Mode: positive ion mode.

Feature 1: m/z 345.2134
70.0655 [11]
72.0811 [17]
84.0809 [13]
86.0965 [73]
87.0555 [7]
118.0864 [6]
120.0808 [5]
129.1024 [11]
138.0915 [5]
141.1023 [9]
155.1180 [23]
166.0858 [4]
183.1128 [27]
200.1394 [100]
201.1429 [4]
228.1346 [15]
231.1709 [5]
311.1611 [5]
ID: [M+H]+ of C15H28N4O5; a weak lead is Asn-Ile-Val, CCC(C)C(NC(=O)C(N)CC(N)=O)C(=O)NC(C(=O)O)C(C)C or something close to it. tR 129 s.
Structure candidates for C15H28N4O5 [M+H]+, most likely first: Asn-Ile-Val, CCC(C)C(NC(=O)C(N)CC(N)=O)C(=O)NC(C(=O)O)C(C)C, p=0.29; Asn-Leu-Val, CC(C)CC(NC(=O)C(N)CC(N)=O)C(=O)NC(C(=O)O)C(C)C, p=0.07; something else, p=0.64
Peak assignments: m/z 231.1709 C11H23N2O3+ (loss of C4H6N2O2); m/z 228.1346 C10H18N3O3+ (loss of C5H11NO2); m/z 200.1394 C9H18N3O2+ (loss of C6H11NO3); m/z 183.1128 C9H15N2O2+ (loss of C6H14N2O3); m/z 155.1180 C8H15N2O+ (loss of C7H14N2O4); m/z 141.1023 C7H13N2O+; m/z 138.0915 C8H12NO+; m/z 129.1024 C6H13N2O+; m/z 120.0808 C8H10N+; m/z 118.0864 C5H12NO2+; m/z 87.0555 C3H7N2O+; m/z 86.0965 C5H12N+; m/z 84.0809 C5H10N+; m/z 72.0811 C4H10N+; m/z 70.0655 C4H8N+

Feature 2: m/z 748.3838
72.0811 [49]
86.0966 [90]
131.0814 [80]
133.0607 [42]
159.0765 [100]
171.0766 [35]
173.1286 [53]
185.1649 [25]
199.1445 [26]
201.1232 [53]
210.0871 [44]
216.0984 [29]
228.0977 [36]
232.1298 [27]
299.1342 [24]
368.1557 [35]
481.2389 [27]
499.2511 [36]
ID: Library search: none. No formula scored well. By mass alone: 173.1286 C8H17N2O2+, 171.0766 C7H11N2O3+, 159.0765 C6H11N2O3+, 131.0814 C5H11N2O2+, 86.0966 C5H12N+, 72.0811 C4H10N+. Commonly read as 86.0966 (leucine or isoleucine immonium), though other structures fit. tR 130 s.

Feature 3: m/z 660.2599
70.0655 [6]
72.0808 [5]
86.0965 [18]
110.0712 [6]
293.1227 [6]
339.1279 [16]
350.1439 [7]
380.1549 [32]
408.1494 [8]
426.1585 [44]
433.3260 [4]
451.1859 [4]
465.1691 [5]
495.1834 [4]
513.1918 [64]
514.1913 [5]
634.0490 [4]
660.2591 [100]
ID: C27H39N7NaO11+; most likely C27H39N7O11 as [M+Na]+. No structure assigned. Another ion of the same compound would help confirm this. tR 135 s.
Peak assignments: m/z 660.2591 C27H39N7NaO11+ precursor; m/z 513.1918 C18H30N6NaO10+ (loss of C9H9NO); m/z 465.1691 C17H26N6NaO8+ (loss of C10H13NO3); m/z 110.0712 C5H8N3+; m/z 86.0965 C5H12N+; m/z 72.0808 C4H10N+; m/z 70.0655 C4H8N+

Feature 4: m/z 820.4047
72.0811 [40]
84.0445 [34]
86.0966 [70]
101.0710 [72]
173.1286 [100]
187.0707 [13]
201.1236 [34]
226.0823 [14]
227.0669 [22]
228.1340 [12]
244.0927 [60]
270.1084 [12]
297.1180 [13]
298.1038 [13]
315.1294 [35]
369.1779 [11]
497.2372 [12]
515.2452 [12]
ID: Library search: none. No formula scored well. By mass alone: 173.1286 C8H17N2O2+, 101.0710 C4H9N2O+, 86.0966 C5H12N+, 84.0445 C4H6NO+, 72.0811 C4H10N+. Commonly read as 86.0966 (leucine or isoleucine immonium), 84.0445 (glutamate or glutamine fragment), though other structures fit. tR 135 s.

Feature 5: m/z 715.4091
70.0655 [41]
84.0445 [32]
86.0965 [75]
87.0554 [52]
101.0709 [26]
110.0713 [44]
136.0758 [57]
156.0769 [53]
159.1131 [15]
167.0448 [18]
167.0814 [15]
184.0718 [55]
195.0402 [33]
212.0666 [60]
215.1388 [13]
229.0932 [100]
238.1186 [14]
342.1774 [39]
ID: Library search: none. No formula scored well. By mass alone: 167.0814 C8H11N2O2+, 159.1131 C7H15N2O2+, 156.0769 C6H10N3O2+, 136.0758 C8H10NO+, 110.0713 C5H8N3+, 101.0709 C4H9N2O+, 87.0554 C3H7N2O+, 86.0965 C5H12N+, 84.0445 C4H6NO+, 70.0655 C4H8N+. Commonly read as 136.0758 (tyrosine immonium), 110.0713 (histidine immonium), 84.0445 (glutamate or glutamine fragment), though other structures fit. tR 138 s.

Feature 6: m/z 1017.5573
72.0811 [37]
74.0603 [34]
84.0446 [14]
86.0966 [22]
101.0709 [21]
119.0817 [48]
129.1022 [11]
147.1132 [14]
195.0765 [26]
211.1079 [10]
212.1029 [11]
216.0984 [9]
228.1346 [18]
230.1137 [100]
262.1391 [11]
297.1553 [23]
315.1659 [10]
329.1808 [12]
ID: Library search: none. No formula scored well. By mass alone: 147.1132 C6H15N2O2+, 129.1022 C6H13N2O+, 119.0817 C4H11N2O2+, 101.0709 C4H9N2O+, 86.0966 C5H12N+, 84.0446 C4H6NO+, 74.0603 C3H8NO+, 72.0811 C4H10N+. Commonly read as 86.0966 (leucine or isoleucine immonium), though other structures fit. tR 140 s.

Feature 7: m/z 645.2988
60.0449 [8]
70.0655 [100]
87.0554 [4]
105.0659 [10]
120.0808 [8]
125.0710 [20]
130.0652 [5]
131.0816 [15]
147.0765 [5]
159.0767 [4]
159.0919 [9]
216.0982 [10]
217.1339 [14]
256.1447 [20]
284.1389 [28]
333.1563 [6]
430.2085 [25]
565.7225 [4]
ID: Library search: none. No formula scored well. By mass alone: 159.0919 C10H11N2+, 131.0816 C5H11N2O2+, 125.0710 C6H9N2O+, 120.0808 C8H10N+, 105.0659 C3H9N2O2+, 70.0655 C4H8N+, 60.0449 C2H6NO+. Commonly read as 70.0655 (proline immonium), though other structures fit. tR 140 s.

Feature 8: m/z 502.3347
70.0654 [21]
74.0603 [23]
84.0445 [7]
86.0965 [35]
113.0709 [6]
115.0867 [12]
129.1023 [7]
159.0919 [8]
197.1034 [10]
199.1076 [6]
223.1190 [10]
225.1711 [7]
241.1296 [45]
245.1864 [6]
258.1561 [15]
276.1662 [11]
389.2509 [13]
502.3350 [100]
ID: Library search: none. No formula scored well. By mass alone: 159.0919 C10H11N2+, 129.1023 C6H13N2O+, 115.0867 C5H11N2O+, 113.0709 C5H9N2O+, 86.0965 C5H12N+, 84.0445 C4H6NO+, 74.0603 C3H8NO+, 70.0654 C4H8N+. Commonly read as 159.0919 (tryptophan immonium), 86.0965 (leucine or isoleucine immonium), 84.0445 (glutamate or glutamine fragment), though other structures fit. tR 140 s.

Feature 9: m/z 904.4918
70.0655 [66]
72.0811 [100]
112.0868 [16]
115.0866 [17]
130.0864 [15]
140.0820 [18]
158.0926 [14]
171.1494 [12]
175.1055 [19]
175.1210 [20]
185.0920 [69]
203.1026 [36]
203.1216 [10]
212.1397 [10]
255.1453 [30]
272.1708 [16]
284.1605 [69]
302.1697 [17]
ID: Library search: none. No formula scored well. By mass alone: 171.1494 C9H19N2O+, 158.0926 C6H12N3O2+, 140.0820 C6H10N3O+, 130.0864 C6H12NO2+, 115.0866 C5H11N2O+, 112.0868 C5H10N3+, 72.0811 C4H10N+, 70.0655 C4H8N+. Commonly read as 70.0655 (proline immonium), though other structures fit. tR 141 s.

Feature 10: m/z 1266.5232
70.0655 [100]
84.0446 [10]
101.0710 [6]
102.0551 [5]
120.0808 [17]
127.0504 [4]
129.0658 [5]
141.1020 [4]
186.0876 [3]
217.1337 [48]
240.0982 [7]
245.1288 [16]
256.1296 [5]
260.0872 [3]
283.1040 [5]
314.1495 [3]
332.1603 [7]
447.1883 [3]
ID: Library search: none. No formula scored well. By mass alone: 120.0808 C8H10N+, 102.0551 C4H8NO2+, 101.0710 C4H9N2O+, 84.0446 C4H6NO+, 70.0655 C4H8N+. Commonly read as 120.0808 (phenylalanine immonium), 70.0655 (proline immonium), though other structures fit. tR 142 s.

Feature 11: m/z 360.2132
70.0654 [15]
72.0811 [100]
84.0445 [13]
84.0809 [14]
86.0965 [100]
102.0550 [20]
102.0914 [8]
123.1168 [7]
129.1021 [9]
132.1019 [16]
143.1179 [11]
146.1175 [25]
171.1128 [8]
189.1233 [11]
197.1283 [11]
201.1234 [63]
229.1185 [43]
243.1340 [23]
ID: C16H30N3O6+; most likely C16H29N3O6 as [M+H]+. No structure assigned. tR 146 s.
Structure candidates for C16H29N3O6 [M+H]+, most likely first: Val-Glu-Ile, CCC(C)C(NC(=O)C(CCC(=O)O)NC(=O)C(N)C(C)C)C(=O)O, p=0.07; Glu-Val-Ile, CCC(C)C(NC(=O)C(NC(=O)C(N)CCC(=O)O)C(C)C)C(=O)O, p=0.03; something else, p=0.90
Peak assignments: m/z 243.1340 C11H19N2O4+ (loss of C5H11NO2); m/z 229.1185 C10H17N2O4+ (loss of C6H13NO2); m/z 201.1234 C9H17N2O3+ (loss of C7H13NO3); m/z 197.1283 C10H17N2O2+ (loss of C6H13NO4); m/z 189.1233 C8H17N2O3+ (loss of C8H13NO3); m/z 171.1128 C8H15N2O2+ (loss of C8H15NO4); m/z 146.1175 C7H16NO2+; m/z 143.1179 C7H15N2O+; m/z 132.1019 C6H14NO2+; m/z 129.1021 C6H13N2O+; m/z 123.1168 C9H15+; m/z 102.0914 C5H12NO+; m/z 102.0550 C4H8NO2+; m/z 86.0965 C5H12N+; m/z 84.0809 C5H10N+; m/z 84.0445 C4H6NO+; m/z 72.0811 C4H10N+; m/z 70.0654 C4H8N+

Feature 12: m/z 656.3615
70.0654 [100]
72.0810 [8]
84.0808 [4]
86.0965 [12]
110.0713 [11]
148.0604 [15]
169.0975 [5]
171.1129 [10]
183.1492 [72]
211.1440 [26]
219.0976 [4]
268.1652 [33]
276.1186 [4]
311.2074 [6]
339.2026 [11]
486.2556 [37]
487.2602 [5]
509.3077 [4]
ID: Ion formula probably C29H50N7O10+. tR 146 s.
Peak assignments: m/z 486.2556 C21H36N5O8+ (loss of C8H14N2O2); m/z 276.1186 C10H18N3O6+; m/z 268.1652 C13H22N3O3+; m/z 219.0976 C8H15N2O5+; m/z 211.1440 C11H19N2O2+; m/z 183.1492 C10H19N2O+; m/z 171.1129 C8H15N2O2+; m/z 169.0975 C8H13N2O2+; m/z 148.0604 C5H10NO4+; m/z 110.0713 C5H8N3+; m/z 86.0965 C5H12N+; m/z 84.0808 C5H10N+; m/z 72.0810 C4H10N+; m/z 70.0654 C4H8N+

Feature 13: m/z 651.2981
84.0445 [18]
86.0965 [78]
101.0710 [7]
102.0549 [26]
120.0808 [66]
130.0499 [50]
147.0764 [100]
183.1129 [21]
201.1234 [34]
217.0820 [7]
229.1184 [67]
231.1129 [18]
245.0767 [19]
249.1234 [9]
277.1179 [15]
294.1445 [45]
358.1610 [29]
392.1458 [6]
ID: C29H43N6O11+; most likely C29H42N6O11 as [M+H]+. No structure assigned. tR 147 s.
Structure candidates for C29H42N6O11 [M+H]+, most likely first: CC(C)CC(NC(=O)C(CC(=O)O)NC(=O)C(CCC(=O)O)NC(=O)CN)C(=O)NC(C)C(=O)NC(Cc1ccccc1)C(=O)O, p=0.08; CCC(C)C(NC(=O)C(N)CC(=O)O)C(=O)NC(CCC(=O)O)C(=O)NC(Cc1ccccc1)C(=O)NC(CCC(N)=O)C(=O)O (in silico), p=0.04; CC(C)CC(NC(=O)C(N)CC(=O)O)C(=O)NC(CCC(=O)O)C(=O)NC(Cc1ccccc1)C(=O)NC(CCC(N)=O)C(=O)O (in silico), p=0.04; something else, p=0.84
Peak assignments: m/z 392.1458 C18H22N3O7+; m/z 358.1610 C15H24N3O7+; m/z 294.1445 C14H20N3O4+; m/z 277.1179 C14H17N2O4+; m/z 249.1234 C13H17N2O3+; m/z 245.0767 C9H13N2O6+; m/z 231.1129 C13H15N2O2+; m/z 229.1184 C10H17N2O4+; m/z 217.0820 C8H13N2O5+; m/z 201.1234 C9H17N2O3+; m/z 183.1129 C9H15N2O2+; m/z 147.0764 C5H11N2O3+; m/z 130.0499 C5H8NO3+; m/z 120.0808 C8H10N+; m/z 102.0549 C4H8NO2+; m/z 101.0710 C4H9N2O+; m/z 86.0965 C5H12N+; m/z 84.0445 C4H6NO+

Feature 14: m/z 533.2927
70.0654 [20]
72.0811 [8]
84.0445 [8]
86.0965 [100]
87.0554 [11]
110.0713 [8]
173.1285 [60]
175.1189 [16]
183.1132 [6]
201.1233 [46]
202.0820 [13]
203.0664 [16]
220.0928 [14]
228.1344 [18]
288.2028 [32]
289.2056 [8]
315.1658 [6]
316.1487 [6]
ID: Ion formula probably C22H41N6O9+. tR 148 s.
Peak assignments: m/z 288.2028 C12H26N5O3+; m/z 228.1344 C10H18N3O3+; m/z 220.0928 C7H14N3O5+; m/z 203.0664 C7H11N2O5+; m/z 202.0820 C7H12N3O4+; m/z 201.1233 C9H17N2O3+; m/z 183.1132 C9H15N2O2+; m/z 175.1189 C6H15N4O2+; m/z 173.1285 C8H17N2O2+; m/z 110.0713 C5H8N3+; m/z 87.0554 C3H7N2O+; m/z 86.0965 C5H12N+; m/z 84.0445 C4H6NO+; m/z 72.0811 C4H10N+; m/z 70.0654 C4H8N+

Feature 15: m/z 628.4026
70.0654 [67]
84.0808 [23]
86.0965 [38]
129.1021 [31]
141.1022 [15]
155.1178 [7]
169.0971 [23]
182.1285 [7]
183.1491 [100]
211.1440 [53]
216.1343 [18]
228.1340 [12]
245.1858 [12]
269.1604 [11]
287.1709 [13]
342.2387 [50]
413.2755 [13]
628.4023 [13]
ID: Ion formula probably C29H54N7O8+. tR 150 s.
Peak assignments: m/z 628.4023 C29H54N7O8+ precursor; m/z 413.2755 C20H37N4O5+; m/z 287.1709 C12H23N4O4+; m/z 245.1858 C12H25N2O3+; m/z 228.1340 C10H18N3O3+; m/z 216.1343 C9H18N3O3+; m/z 211.1440 C11H19N2O2+; m/z 183.1491 C10H19N2O+; m/z 182.1285 C9H16N3O+; m/z 169.0971 C8H13N2O2+; m/z 155.1178 C8H15N2O+; m/z 141.1022 C7H13N2O+; m/z 129.1021 C6H13N2O+; m/z 86.0965 C5H12N+; m/z 84.0808 C5H10N+; m/z 70.0654 C4H8N+

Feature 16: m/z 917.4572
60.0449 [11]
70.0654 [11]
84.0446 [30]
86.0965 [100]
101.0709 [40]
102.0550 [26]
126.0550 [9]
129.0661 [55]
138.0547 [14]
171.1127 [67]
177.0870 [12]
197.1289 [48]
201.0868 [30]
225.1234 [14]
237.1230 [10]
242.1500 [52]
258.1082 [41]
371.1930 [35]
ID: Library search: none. No formula scored well. By mass alone: 171.1127 C8H15N2O2+, 129.0661 C5H9N2O2+, 126.0550 C6H8NO2+, 102.0550 C4H8NO2+, 101.0709 C4H9N2O+, 86.0965 C5H12N+, 84.0446 C4H6NO+, 70.0654 C4H8N+, 60.0449 C2H6NO+. Commonly read as 86.0965 (leucine or isoleucine immonium), 84.0446 (glutamate or glutamine fragment), though other structures fit. tR 155 s.

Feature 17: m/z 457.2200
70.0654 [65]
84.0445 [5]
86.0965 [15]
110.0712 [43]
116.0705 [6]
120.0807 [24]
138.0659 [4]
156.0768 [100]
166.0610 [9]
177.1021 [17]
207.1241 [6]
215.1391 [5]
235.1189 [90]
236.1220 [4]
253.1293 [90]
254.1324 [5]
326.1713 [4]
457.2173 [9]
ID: C22H29N6O5+; most likely C22H28N6O5 as [M+H]+. No structure assigned. tR 156 s.
Structure candidates for C22H28N6O5 [M+H]+, most likely first: NCC(=O)NC(Cc1ccccc1)C(=O)N1CCCC1C(=O)NC(Cc1cnc[nH]1)C(=O)O (in silico), p=0.09; NC(Cc1ccccc1)C(=O)NCC(=O)N1CCCC1C(=O)NC(Cc1cnc[nH]1)C(=O)O (in silico), p=0.06; something else, p=0.85
Peak assignments: m/z 457.2173 C22H29N6O5+ precursor; m/z 326.1713 C15H24N3O5+ (loss of C7H5N3); m/z 253.1293 C11H17N4O3+; m/z 235.1189 C11H15N4O2+; m/z 215.1391 C10H19N2O3+; m/z 207.1241 C10H15N4O+; m/z 177.1021 C10H13N2O+; m/z 166.0610 C7H8N3O2+; m/z 156.0768 C6H10N3O2+; m/z 120.0807 C8H10N+; m/z 116.0705 C5H10NO2+; m/z 110.0712 C5H8N3+; m/z 86.0965 C5H12N+; m/z 84.0445 C4H6NO+; m/z 70.0654 C4H8N+

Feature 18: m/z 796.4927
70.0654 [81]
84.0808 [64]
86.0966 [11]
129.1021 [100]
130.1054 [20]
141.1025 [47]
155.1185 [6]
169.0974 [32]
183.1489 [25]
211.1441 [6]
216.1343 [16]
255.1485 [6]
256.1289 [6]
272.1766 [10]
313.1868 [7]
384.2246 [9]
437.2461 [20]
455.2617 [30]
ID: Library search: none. No formula scored well. By mass alone: 169.0974 C8H13N2O2+, 155.1185 C8H15N2O+, 141.1025 C7H13N2O+, 129.1021 C6H13N2O+, 86.0966 C5H12N+, 84.0808 C5H10N+, 70.0654 C4H8N+. Commonly read as 84.0808 (lysine or pipecolate immonium), 70.0654 (proline immonium), though other structures fit. tR 159 s.

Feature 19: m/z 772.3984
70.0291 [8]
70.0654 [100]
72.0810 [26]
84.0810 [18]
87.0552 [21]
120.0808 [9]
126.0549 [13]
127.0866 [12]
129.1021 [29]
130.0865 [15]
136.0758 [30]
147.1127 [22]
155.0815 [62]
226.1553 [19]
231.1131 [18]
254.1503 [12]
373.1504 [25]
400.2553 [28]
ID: Ion formula probably C36H54N9O10+. tR 161 s.
Peak assignments: m/z 254.1503 C12H20N3O3+; m/z 231.1131 C13H15N2O2+; m/z 226.1553 C11H20N3O2+; m/z 155.0815 C7H11N2O2+; m/z 147.1127 C6H15N2O2+; m/z 136.0758 C8H10NO+; m/z 130.0865 C6H12NO2+; m/z 129.1021 C6H13N2O+; m/z 127.0866 C6H11N2O+; m/z 126.0549 C6H8NO2+; m/z 120.0808 C8H10N+; m/z 87.0552 C3H7N2O+; m/z 84.0810 C5H10N+; m/z 72.0810 C4H10N+; m/z 70.0654 C4H8N+; m/z 70.0291 C3H4NO+

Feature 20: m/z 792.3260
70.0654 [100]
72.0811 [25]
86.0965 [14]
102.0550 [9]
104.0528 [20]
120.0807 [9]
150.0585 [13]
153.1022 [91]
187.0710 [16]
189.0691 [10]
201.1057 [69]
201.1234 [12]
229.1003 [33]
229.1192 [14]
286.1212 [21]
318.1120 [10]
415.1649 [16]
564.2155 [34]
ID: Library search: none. No formula scored well. By mass alone: 153.1022 C8H13N2O+, 120.0807 C8H10N+, 102.0550 C4H8NO2+, 86.0965 C5H12N+, 72.0811 C4H10N+, 70.0654 C4H8N+. Commonly read as 70.0654 (proline immonium), though other structures fit. tR 165 s.

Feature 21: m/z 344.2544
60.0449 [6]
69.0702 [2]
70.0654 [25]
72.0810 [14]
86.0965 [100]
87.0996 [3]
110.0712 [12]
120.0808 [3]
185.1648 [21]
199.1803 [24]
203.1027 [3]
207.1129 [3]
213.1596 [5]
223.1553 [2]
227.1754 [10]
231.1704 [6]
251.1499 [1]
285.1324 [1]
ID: [M+H]+ of C17H33N3O4; a weak lead is Leu-Ile-Val, CCC(C)C(NC(=O)C(N)CC(C)C)C(=O)NC(C(=O)O)C(C)C or something close to it. tR 166 s.
Peak assignments: m/z 231.1704 C11H23N2O3+ (loss of C6H11NO); m/z 227.1754 C12H23N2O2+ (loss of C5H11NO2); m/z 213.1596 C11H21N2O2+ (loss of C6H13NO2); m/z 199.1803 C11H23N2O+ (loss of C6H11NO3); m/z 185.1648 C10H21N2O+ (loss of C7H13NO3); m/z 110.0712 C5H8N3+; m/z 86.0965 C5H12N+; m/z 72.0810 C4H10N+; m/z 70.0654 C4H8N+; m/z 60.0449 C2H6NO+

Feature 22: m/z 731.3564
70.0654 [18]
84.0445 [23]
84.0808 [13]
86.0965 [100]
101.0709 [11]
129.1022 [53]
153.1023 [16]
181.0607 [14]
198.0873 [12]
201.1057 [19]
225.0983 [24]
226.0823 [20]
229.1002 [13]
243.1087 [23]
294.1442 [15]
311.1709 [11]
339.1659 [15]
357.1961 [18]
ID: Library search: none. No formula scored well. By mass alone: 153.1023 C8H13N2O+, 129.1022 C6H13N2O+, 101.0709 C4H9N2O+, 86.0965 C5H12N+, 84.0808 C5H10N+, 84.0445 C4H6NO+, 70.0654 C4H8N+. Commonly read as 86.0965 (leucine or isoleucine immonium), 84.0445 (glutamate or glutamine fragment), 70.0654 (proline immonium), though other structures fit. tR 167 s.

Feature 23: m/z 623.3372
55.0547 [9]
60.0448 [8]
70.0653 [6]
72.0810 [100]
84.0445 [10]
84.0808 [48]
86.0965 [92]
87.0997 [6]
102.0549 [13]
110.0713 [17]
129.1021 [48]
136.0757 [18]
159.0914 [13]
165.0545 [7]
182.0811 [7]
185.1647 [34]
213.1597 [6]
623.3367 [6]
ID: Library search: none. No formula scored well. By mass alone: 159.0914 C10H11N2+, 136.0757 C8H10NO+, 129.1021 C6H13N2O+, 110.0713 C5H8N3+, 102.0549 C4H8NO2+, 86.0965 C5H12N+, 84.0808 C5H10N+, 84.0445 C4H6NO+, 72.0810 C4H10N+, 70.0653 C4H8N+, 60.0448 C2H6NO+, 55.0547 C4H7+. Commonly read as 136.0757 (tyrosine immonium), 110.0713 (histidine immonium), 86.0965 (leucine or isoleucine immonium), though other structures fit. tR 169 s.

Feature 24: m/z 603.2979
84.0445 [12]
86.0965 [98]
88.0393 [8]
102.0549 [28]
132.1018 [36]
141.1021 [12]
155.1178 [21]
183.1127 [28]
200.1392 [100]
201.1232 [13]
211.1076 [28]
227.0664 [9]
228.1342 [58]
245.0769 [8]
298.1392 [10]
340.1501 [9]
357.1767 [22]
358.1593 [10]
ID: Ion formula probably C25H43N6O11+. tR 169 s.
Peak assignments: m/z 340.1501 C15H22N3O6+; m/z 298.1392 C13H20N3O5+; m/z 245.0769 C9H13N2O6+; m/z 228.1342 C10H18N3O3+; m/z 227.0664 C9H11N2O5+; m/z 211.1076 C10H15N2O3+; m/z 201.1232 C9H17N2O3+; m/z 200.1392 C9H18N3O2+; m/z 183.1127 C9H15N2O2+; m/z 155.1178 C8H15N2O+; m/z 141.1021 C7H13N2O+; m/z 132.1018 C6H14NO2+; m/z 102.0549 C4H8NO2+; m/z 88.0393 C3H6NO2+; m/z 86.0965 C5H12N+; m/z 84.0445 C4H6NO+

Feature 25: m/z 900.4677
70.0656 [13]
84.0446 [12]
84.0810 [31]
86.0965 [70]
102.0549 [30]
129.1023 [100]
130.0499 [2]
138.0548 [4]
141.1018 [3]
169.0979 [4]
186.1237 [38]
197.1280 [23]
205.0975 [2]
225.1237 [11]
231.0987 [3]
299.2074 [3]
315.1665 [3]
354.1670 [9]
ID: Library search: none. No formula scored well. By mass alone: 129.1023 C6H13N2O+, 102.0549 C4H8NO2+, 86.0965 C5H12N+, 84.0810 C5H10N+, 84.0446 C4H6NO+, 70.0656 C4H8N+. Commonly read as 86.0965 (leucine or isoleucine immonium), 84.0810 (lysine or pipecolate immonium), though other structures fit. tR 176 s.

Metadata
Source: Mus musculus
MS platform: Q Exactive
Treatment: control (no sleep deprivation)
Method: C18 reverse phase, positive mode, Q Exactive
Health: healthy
Strain: C57BL/6N
Material: serum
Extract: methanol-water (4:1)
Project: ONR Primary - plasma
Accession: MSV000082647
